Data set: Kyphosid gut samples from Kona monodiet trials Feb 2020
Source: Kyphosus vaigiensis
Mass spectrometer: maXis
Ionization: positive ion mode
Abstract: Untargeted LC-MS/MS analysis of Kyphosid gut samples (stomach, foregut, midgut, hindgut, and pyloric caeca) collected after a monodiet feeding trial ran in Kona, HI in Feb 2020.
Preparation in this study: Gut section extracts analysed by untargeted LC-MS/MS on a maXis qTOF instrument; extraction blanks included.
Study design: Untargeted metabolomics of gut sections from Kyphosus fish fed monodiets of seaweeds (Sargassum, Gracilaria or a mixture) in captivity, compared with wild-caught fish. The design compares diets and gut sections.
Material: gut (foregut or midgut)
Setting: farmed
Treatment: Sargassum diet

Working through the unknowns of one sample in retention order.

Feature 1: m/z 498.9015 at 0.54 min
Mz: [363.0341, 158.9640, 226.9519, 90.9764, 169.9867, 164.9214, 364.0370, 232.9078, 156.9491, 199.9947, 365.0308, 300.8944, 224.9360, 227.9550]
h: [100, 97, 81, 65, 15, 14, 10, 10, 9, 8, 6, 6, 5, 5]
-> Likely inorganic or metal-containing ion.

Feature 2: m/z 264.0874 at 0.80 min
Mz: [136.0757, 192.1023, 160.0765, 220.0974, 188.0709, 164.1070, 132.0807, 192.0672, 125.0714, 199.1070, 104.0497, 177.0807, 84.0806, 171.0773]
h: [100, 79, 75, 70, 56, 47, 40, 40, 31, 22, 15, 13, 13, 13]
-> Precursor loses CO2 to 220.0974. Candidate ion formulas, none certain: C13H14NO5+ 0.87. If right, neutral C13H13NO5, [M+H]+. If C13H14NO5+: assigned ions: 220.0974 C12H14NO3+, 192.1023 C11H14NO2+, 188.0709 C11H10NO2+, 164.1070 C10H14NO+, 160.0765 C10H10NO+, 136.0757 C8H10NO+, 132.0807 C9H10N+, 104.0497 C7H6N+, 84.0806 C5H10N+. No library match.

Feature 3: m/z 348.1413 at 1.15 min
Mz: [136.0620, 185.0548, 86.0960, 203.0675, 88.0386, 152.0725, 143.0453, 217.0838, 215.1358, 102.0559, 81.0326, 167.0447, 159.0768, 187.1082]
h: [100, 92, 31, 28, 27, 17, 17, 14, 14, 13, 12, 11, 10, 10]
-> Ion formula probably C13H22N3O8+.
Peak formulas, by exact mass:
  81.0326: C5H5O+
  86.0960: C5H12N+
  88.0386: C3H6NO2+
  102.0559: C4H8NO2+
  143.0453: C5H7N2O3+
  159.0768: C6H11N2O3+ (loss of C7H11NO5)
  167.0447: C7H7N2O3+ (loss of C6H15NO5)
  185.0548: C7H9N2O4+ (loss of C6H13NO4)
  187.1082: C8H15N2O3+ (loss of C5H7NO5)
  203.0675: C7H11N2O5+ (loss of C6H11NO3)
  217.0838: C11H11N3O2+•
